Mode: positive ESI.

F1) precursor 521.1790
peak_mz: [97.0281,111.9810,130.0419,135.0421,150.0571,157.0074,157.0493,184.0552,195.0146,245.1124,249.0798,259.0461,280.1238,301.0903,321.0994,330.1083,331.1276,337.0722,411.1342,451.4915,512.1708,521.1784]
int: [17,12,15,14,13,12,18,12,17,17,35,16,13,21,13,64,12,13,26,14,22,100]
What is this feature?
Small ions: 97.0281 C5H5O2+. tR 39 s.

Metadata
Organism or sample type: Homo sapiens
Instrument: maXis
Sample: extract: methanol-water (1:1); method: reverse phase C18, ESI positive, maXis II; material: feces; clinical group: liver cirrhosis
Study: twin study
Keywords: fecal, NAFLD, twins
